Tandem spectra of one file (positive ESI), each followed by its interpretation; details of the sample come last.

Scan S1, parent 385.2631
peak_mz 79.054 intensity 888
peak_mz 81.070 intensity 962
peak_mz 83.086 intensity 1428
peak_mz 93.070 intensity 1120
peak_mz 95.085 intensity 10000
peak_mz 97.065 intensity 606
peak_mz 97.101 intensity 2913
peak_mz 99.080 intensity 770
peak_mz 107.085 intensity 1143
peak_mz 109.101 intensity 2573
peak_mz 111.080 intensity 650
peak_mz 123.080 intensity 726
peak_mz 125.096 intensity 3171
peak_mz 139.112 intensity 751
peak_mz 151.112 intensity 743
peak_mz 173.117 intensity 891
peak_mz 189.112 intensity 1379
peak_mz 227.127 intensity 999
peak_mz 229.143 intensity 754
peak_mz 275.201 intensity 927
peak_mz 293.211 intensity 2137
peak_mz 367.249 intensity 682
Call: Small ions: 173.117 C9H17O3+, 151.112 C10H15O+, 139.112 C9H15O+, 123.080 C8H11O+, 111.080 C7H11O+, 109.101 C8H13+, 107.085 C8H11+, 99.080 C6H11O+, 97.101 C7H13+, 97.065 C6H9O+, 95.085 C7H11+, 93.070 C7H9+, 83.086 C6H11+, 81.070 C6H9+, 79.054 C6H7+. Eluted at 4.2 min.

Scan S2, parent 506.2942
peak_mz 83.086 intensity 388
peak_mz 93.070 intensity 510 label C7H9+
peak_mz 97.101 intensity 1414 label C7H13+
peak_mz 103.075 intensity 880 label C5H11O2+
peak_mz 105.033 intensity 1453 label C7H5O+
peak_mz 107.085 intensity 873 label C8H11+
peak_mz 121.101 intensity 1368 label C9H13+
peak_mz 125.096 intensity 2803
peak_mz 135.117 intensity 673 label C10H15+
peak_mz 139.112 intensity 743 label C9H15O+
peak_mz 145.101 intensity 415 label C11H13+
peak_mz 149.060 intensity 10000 label C9H9O2+
peak_mz 163.112 intensity 1472 label C11H15O+
peak_mz 171.102 intensity 748 label C9H15O3+
peak_mz 181.122 intensity 554 label C11H17O2+
peak_mz 185.117 intensity 430 label C10H17O3+
peak_mz 189.112 intensity 2228 label C9H17O4+
peak_mz 227.128 intensity 4546 label C12H19O4+
peak_mz 245.138 intensity 5493 label C12H21O5+
peak_mz 265.144 intensity 441 label C15H21O4+
peak_mz 301.164 intensity 1357 label C15H25O6+
peak_mz 471.259 intensity 2340 label C24H39O9+ (H2O + NH3 lost)
Call: Best ion formula, uncertain: C24H44NO10+. This scan alone may not settle the call. (p = 0.85). Eluted at 4.3 min.

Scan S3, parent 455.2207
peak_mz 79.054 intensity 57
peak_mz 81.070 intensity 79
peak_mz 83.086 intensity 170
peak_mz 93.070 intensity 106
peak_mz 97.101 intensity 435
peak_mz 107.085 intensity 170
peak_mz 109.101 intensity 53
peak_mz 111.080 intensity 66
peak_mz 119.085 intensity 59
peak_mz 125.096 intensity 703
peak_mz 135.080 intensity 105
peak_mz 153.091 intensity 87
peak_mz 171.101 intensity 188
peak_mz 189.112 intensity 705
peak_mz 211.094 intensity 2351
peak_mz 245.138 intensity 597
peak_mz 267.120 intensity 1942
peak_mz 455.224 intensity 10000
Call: Small ions: 171.101 C9H15O3+, 107.085 C8H11+, 97.101 C7H13+, 83.086 C6H11+. Eluted at 4.3 min.

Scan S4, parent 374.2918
peak_mz 95.085 intensity 1093 label C7H11+
peak_mz 97.101 intensity 1351 label C7H13+
peak_mz 99.080 intensity 3015 label C6H11O+
peak_mz 107.085 intensity 1025 label C8H11+
peak_mz 109.101 intensity 3726 label C8H13+
peak_mz 119.085 intensity 1582 label C9H11+
peak_mz 125.096 intensity 2245
peak_mz 135.081 intensity 1157
peak_mz 139.112 intensity 1071 label C9H15O+
peak_mz 142.123 intensity 4524 label C8H16NO+
peak_mz 153.091 intensity 1428 label C9H13O2+
peak_mz 155.107 intensity 4778 label C9H15O2+
peak_mz 156.138 intensity 1008 label C9H18NO+
peak_mz 160.133 intensity 5596 label C8H18NO2+
peak_mz 173.117 intensity 9536 label C9H17O3+
peak_mz 193.122 intensity 2717 label C12H17O2+ (C8H23NO3 lost)
peak_mz 196.133 intensity 3518 label C11H18NO2+ (C9H22O3 lost)
peak_mz 201.148 intensity 8584 label C11H21O3+ (C9H19NO2 lost)
peak_mz 239.165 intensity 3428
peak_mz 242.175 intensity 1732 label C13H24NO3+ (C7H16O2 lost)
peak_mz 311.185 intensity 1306
peak_mz 374.290 intensity 10000 label C20H40NO5+ precursor
Call: Best ion formula, uncertain: C20H40NO5+. (p = 0.79). Eluted at 4.3 min.

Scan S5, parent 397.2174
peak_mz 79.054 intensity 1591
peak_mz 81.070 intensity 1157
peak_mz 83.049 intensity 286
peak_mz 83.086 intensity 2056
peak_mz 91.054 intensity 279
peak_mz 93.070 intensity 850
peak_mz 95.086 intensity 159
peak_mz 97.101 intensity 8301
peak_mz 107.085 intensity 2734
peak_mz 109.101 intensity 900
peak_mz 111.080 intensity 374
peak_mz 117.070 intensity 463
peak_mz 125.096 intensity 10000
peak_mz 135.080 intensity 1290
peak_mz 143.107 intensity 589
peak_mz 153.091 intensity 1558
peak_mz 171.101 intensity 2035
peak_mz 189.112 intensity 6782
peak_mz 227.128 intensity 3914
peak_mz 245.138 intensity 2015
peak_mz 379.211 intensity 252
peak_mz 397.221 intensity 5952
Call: Small ions: 171.101 C9H15O3+, 143.107 C8H15O2+, 109.101 C8H13+, 107.085 C8H11+, 97.101 C7H13+, 93.070 C7H9+, 83.086 C6H11+, 81.070 C6H9+, 79.054 C6H7+. Eluted at 4.3 min.

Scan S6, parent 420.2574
peak_mz 81.070 intensity 982 label C6H9+
peak_mz 83.086 intensity 1821 label C6H11+
peak_mz 95.085 intensity 9032 label C7H11+
peak_mz 97.101 intensity 3280 label C7H13+
peak_mz 107.085 intensity 1173 label C8H11+
peak_mz 109.101 intensity 1784 label C8H13+
peak_mz 111.080 intensity 1057 label C7H11O+
peak_mz 125.096 intensity 6165
peak_mz 141.090 intensity 1115 label C8H13O2+
peak_mz 157.086 intensity 900 label C8H13O3+
peak_mz 159.102 intensity 1241 label C8H15O3+
peak_mz 171.102 intensity 1308 label C9H15O3+
peak_mz 173.117 intensity 614 label C9H17O3+
peak_mz 175.096 intensity 976 label C8H15O4+
peak_mz 189.112 intensity 4640 label C9H17O4+
peak_mz 213.112 intensity 1848 label C11H17O4+
peak_mz 215.128 intensity 4590 label C11H19O4+
peak_mz 227.128 intensity 10000 label C12H19O4+ (C8H19NO4 lost)
peak_mz 229.142 intensity 1227 label C12H21O4+ (C8H17NO4 lost)
peak_mz 231.122 intensity 1248 label C11H19O5+ (C9H19NO3 lost)
peak_mz 245.138 intensity 5978 label C12H21O5+ (C8H17NO3 lost)
peak_mz 385.222 intensity 7194 label C20H33O7+ (H2O + NH3 lost)
Call: Best ion formula, uncertain: C20H38NO8+. Eluted at 4.3 min.

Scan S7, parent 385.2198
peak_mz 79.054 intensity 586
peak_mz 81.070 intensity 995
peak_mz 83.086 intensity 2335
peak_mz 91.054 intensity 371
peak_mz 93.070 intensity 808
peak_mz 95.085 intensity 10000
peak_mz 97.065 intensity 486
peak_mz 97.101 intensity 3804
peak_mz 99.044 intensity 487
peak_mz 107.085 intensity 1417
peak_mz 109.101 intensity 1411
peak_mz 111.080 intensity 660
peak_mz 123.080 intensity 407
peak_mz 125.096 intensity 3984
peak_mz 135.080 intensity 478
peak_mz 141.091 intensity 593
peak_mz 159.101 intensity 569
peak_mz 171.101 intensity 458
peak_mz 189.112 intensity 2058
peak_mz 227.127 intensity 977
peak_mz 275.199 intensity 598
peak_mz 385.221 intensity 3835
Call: Small ions: 141.091 C8H13O2+, 111.080 C7H11O+, 109.101 C8H13+, 107.085 C8H11+, 97.101 C7H13+, 95.085 C7H11+, 93.070 C7H9+, 83.086 C6H11+, 81.070 C6H9+, 79.054 C6H7+. Ranked ion formulas (unconfirmed): C18H34NaO7+ (97% of fragment height). Eluted at 4.3 min.

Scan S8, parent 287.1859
peak_mz 79.054 intensity 1440 label C6H7+
peak_mz 81.070 intensity 3015 label C6H9+
peak_mz 83.049 intensity 938 label C5H7O+
peak_mz 91.054 intensity 233
peak_mz 93.070 intensity 3164 label C7H9+ (C8H18O5 lost)
peak_mz 95.085 intensity 1495 label C7H11+ (C8H16O5 lost)
peak_mz 97.065 intensity 1615 label C6H9O+ (C9H18O4 lost)
peak_mz 97.101 intensity 2048 label C7H13+ (C8H14O5 lost)
peak_mz 105.070 intensity 238
peak_mz 107.086 intensity 1230 label C8H11+ (C7H16O5 lost)
peak_mz 111.117 intensity 1594 label C8H15+ (C7H12O5 lost)
peak_mz 119.085 intensity 316
peak_mz 121.101 intensity 9531 label C9H13+ (C6H14O5 lost)
peak_mz 131.085 intensity 1118 label C10H11+ (C5H16O5 lost)
peak_mz 139.112 intensity 10000 label C9H15O+ (C6H12O4 lost)
peak_mz 149.096 intensity 1879 label C10H13O+ (C5H14O4 lost)
peak_mz 167.107 intensity 617 label C10H15O2+ (C5H12O3 lost)
peak_mz 185.117 intensity 849 label C10H17O3+ (C5H10O2 lost)
peak_mz 185.153 intensity 556 label C11H21O2+ (C4H6O3 lost)
peak_mz 203.128 intensity 4268 label C10H19O4+ (C5H8O lost)
peak_mz 231.159 intensity 3193 label C12H23O4+ (C3H4O lost)
peak_mz 287.185 intensity 3755 label C15H27O5+ precursor
Call: Ion C15H27O5+, likely [M+H]+ of C15H26O5; structure open. (p = 0.85). Eluted at 4.4 min.

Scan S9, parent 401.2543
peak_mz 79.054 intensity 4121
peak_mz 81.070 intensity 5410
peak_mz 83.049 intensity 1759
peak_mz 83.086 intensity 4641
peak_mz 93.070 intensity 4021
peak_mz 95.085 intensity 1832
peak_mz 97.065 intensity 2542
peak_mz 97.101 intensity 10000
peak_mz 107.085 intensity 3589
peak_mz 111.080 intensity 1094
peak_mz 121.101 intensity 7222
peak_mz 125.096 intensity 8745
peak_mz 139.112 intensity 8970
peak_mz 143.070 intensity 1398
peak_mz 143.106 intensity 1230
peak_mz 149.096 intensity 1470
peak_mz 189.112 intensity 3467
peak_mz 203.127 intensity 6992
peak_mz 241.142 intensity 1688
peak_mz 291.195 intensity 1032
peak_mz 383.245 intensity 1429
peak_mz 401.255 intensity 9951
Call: Mass differences fit H2O to 383.245. Ranked ion formulas (unconfirmed): C21H37O7+ (97% of fragment height); C22H33N4O3+ (88% of fragment height). The first would be C21H36O7 as [M+H]+. Assuming C21H37O7+: main product ions: 291.195 C18H27O3+, 241.142 C13H21O4+, 203.127 C10H19O4+, 189.112 C9H17O4+, 149.096 C10H13O+, 143.106 C8H15O2+, 143.070 C7H11O3+, 139.112 C9H15O+, 121.101 C9H13+, 111.080 C7H11O+, 107.085 C8H11+, 97.101 C7H13+, 97.065 C6H9O+, 95.085 C7H11+, 93.070 C7H9+, 83.086 C6H11+, 83.049 C5H7O+, 81.070 C6H9+, 79.054 C6H7+. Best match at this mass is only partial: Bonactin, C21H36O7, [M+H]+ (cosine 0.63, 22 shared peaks). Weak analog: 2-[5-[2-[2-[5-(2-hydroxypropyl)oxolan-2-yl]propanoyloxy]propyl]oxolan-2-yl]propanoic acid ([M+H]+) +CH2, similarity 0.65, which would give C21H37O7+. Eluted at 4.4 min.

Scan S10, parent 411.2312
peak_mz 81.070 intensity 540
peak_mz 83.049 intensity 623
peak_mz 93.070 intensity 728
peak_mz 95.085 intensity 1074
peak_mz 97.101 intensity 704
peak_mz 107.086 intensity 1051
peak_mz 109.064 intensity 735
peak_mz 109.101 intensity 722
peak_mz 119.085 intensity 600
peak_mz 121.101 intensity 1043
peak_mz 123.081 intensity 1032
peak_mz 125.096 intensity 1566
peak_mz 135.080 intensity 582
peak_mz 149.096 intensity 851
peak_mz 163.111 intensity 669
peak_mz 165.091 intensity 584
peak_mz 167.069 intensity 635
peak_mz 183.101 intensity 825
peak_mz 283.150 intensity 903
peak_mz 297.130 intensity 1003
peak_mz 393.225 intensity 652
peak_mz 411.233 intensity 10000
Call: Small ions: 149.096 C10H13O+, 123.081 C8H11O+, 121.101 C9H13+, 119.085 C9H11+, 109.101 C8H13+, 109.064 C7H9O+, 107.086 C8H11+, 97.101 C7H13+, 95.085 C7H11+, 93.070 C7H9+, 83.049 C5H7O+, 81.070 C6H9+. Eluted at 4.4 min.

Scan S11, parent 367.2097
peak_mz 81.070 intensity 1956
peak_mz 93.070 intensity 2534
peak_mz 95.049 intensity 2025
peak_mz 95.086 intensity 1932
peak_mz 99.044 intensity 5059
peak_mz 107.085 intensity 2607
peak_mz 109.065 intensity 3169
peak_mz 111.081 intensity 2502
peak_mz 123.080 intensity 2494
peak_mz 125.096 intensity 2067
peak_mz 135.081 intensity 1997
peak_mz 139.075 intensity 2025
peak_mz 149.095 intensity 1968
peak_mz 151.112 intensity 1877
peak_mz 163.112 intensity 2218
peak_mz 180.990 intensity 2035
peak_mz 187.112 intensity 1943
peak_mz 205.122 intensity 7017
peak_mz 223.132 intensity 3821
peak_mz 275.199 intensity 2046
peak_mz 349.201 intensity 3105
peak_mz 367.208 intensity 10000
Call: Small ions: 163.112 C11H15O+, 151.112 C10H15O+, 123.080 C8H11O+, 111.081 C7H11O+, 109.065 C7H9O+, 107.085 C8H11+, 99.044 C5H7O2+, 95.086 C7H11+, 95.049 C6H7O+, 93.070 C7H9+, 81.070 C6H9+. Eluted at 4.4 min.

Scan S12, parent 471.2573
peak_mz 81.070 intensity 2632 label C6H9+
peak_mz 83.086 intensity 1978 label C6H11+
peak_mz 93.070 intensity 3359 label C7H9+
peak_mz 95.086 intensity 2798 label C7H11+
peak_mz 97.101 intensity 5742 label C7H13+
peak_mz 107.085 intensity 3669 label C8H11+
peak_mz 109.101 intensity 3782 label C8H13+
peak_mz 111.044 intensity 3762 label C6H7O2+
peak_mz 121.101 intensity 2196 label C9H13+
peak_mz 125.096 intensity 7012
peak_mz 135.080 intensity 2050
peak_mz 135.116 intensity 3079 label C10H15+
peak_mz 153.127 intensity 3015 label C10H17O+
peak_mz 163.111 intensity 5356 label C11H15O+
peak_mz 181.122 intensity 5757 label C11H17O2+
peak_mz 189.112 intensity 1941 label C9H17O4+
peak_mz 191.106 intensity 5093 label C12H15O2+
peak_mz 209.117 intensity 3552 label C12H17O3+
peak_mz 227.127 intensity 10000 label C12H19O4+
peak_mz 283.154 intensity 2208 label C15H23O5+ (C9H16O4 lost)
peak_mz 453.247 intensity 2642 label C24H37O8+ (H2O lost)
peak_mz 471.257 intensity 8203 label C24H39O9+ precursor
Call: Ion C24H39O9+, likely [M+H]+ of C24H38O9; structure open. (p = 0.76). Eluted at 4.5 min.

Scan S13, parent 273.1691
peak_mz 79.054 intensity 1954 label C6H7+ (C8H18O5 lost)
peak_mz 81.070 intensity 2396 label C6H9+ (C8H16O5 lost)
peak_mz 83.086 intensity 2715 label C6H11+ (C8H14O5 lost)
peak_mz 93.070 intensity 2048 label C7H9+ (C7H16O5 lost)
peak_mz 97.101 intensity 8496 label C7H13+ (C7H12O5 lost)
peak_mz 107.086 intensity 3723 label C8H11+ (C6H14O5 lost)
peak_mz 109.101 intensity 1688 label C8H13+ (C6H12O5 lost)
peak_mz 111.044 intensity 2059 label C6H7O2+ (C8H18O3 lost)
peak_mz 119.085 intensity 1864 label C9H11+ (C5H14O5 lost)
peak_mz 125.096 intensity 10000
peak_mz 131.085 intensity 1764 label C10H11+ (C4H14O5 lost)
peak_mz 135.080 intensity 3555
peak_mz 145.101 intensity 2676 label C11H13+ (C3H12O5 lost)
peak_mz 153.091 intensity 1509 label C9H13O2+ (C5H12O3 lost)
peak_mz 153.127 intensity 2181 label C10H17O+ (C4H8O4 lost)
peak_mz 163.111 intensity 3154 label C11H15O+ (C3H10O4 lost)
peak_mz 181.122 intensity 2996 label C11H17O2+ (C3H8O3 lost)
peak_mz 189.112 intensity 2542 label C9H17O4+ (C5H8O lost)
peak_mz 191.106 intensity 2035 label C12H15O2+ (C2H10O3 lost)
peak_mz 217.143 intensity 2139 label C11H21O4+ (C3H4O lost)
peak_mz 227.127 intensity 1884 label C12H19O4+ (C2H6O lost)
peak_mz 273.166 intensity 1696 label C14H25O5+ precursor
Call: Best ion formula, uncertain: C14H25O5+. (p = 0.64). Eluted at 4.5 min.

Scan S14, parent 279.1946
peak_mz 79.054 intensity 1171 label C6H7+
peak_mz 81.070 intensity 3970 label C6H9+ (C11H18O3 lost)
peak_mz 93.070 intensity 2480 label C7H9+ (C10H18O3 lost)
peak_mz 95.085 intensity 2817 label C7H11+ (C10H16O3 lost)
peak_mz 105.070 intensity 1250 label C8H9+ (C9H18O3 lost)
peak_mz 107.085 intensity 2605 label C8H11+ (C9H16O3 lost)
peak_mz 109.065 intensity 2099 label C7H9O+ (C10H18O2 lost)
peak_mz 109.101 intensity 1565 label C8H13+ (C9H14O3 lost)
peak_mz 111.080 intensity 3174 label C7H11O+ (C10H16O2 lost)
peak_mz 119.085 intensity 1236 label C9H11+ (C8H16O3 lost)
peak_mz 123.080 intensity 1142 label C8H11O+ (C9H16O2 lost)
peak_mz 125.096 intensity 5918
peak_mz 133.101 intensity 1576 label C10H13+ (C7H14O3 lost)
peak_mz 145.101 intensity 1213 label C11H13+ (C6H14O3 lost)
peak_mz 149.096 intensity 3130 label C10H13O+ (C7H14O2 lost)
peak_mz 151.112 intensity 2735 label C10H15O+ (C7H12O2 lost)
peak_mz 163.111 intensity 1232 label C11H15O+ (C6H12O2 lost)
peak_mz 175.111 intensity 1191 label C12H15O+ (C5H12O2 lost)
peak_mz 201.046 intensity 2058
peak_mz 219.057 intensity 10000
peak_mz 261.185 intensity 1705 label C17H25O2+ (H2O lost)
peak_mz 279.195 intensity 2314 label C17H27O3+ precursor
Call: Ion formula C17H27O3+; adduct and structure open. (p = 1.00). Eluted at 4.5 min.

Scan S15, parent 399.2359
peak_mz 79.054 intensity 964 label C6H7+
peak_mz 81.070 intensity 2498 label C6H9+
peak_mz 83.086 intensity 4094 label C6H11+
peak_mz 91.054 intensity 624 label C7H7+
peak_mz 93.070 intensity 1396 label C7H9+
peak_mz 95.086 intensity 1842 label C7H11+
peak_mz 97.065 intensity 624 label C6H9O+
peak_mz 97.101 intensity 3782 label C7H13+
peak_mz 107.085 intensity 1687 label C8H11+
peak_mz 109.101 intensity 10000 label C8H13+
peak_mz 111.080 intensity 1466 label C7H11O+
peak_mz 119.085 intensity 668 label C9H11+
peak_mz 123.117 intensity 1926 label C9H15+
peak_mz 125.096 intensity 4250
peak_mz 133.101 intensity 1200 label C10H13+
peak_mz 137.096 intensity 953 label C9H13O+
peak_mz 173.117 intensity 627 label C9H17O3+
peak_mz 175.096 intensity 826 label C8H15O4+
peak_mz 189.112 intensity 2583 label C9H17O4+
peak_mz 213.112 intensity 801 label C11H17O4+ (C10H18O3 lost)
peak_mz 227.127 intensity 1519 label C12H19O4+ (C9H16O3 lost)
peak_mz 399.236 intensity 6074 label C21H35O7+ precursor
Call: Best ion formula, uncertain: C21H35O7+. Another ion of the same compound would help confirm this. (p = 0.78). Eluted at 4.5 min.

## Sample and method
Organism listed for the study: Homo sapiens
Acquired on: Q Exactive
Material: surface swab
Setting: house
Extract: ethanol
Study: Homechem LCMS data
Tags: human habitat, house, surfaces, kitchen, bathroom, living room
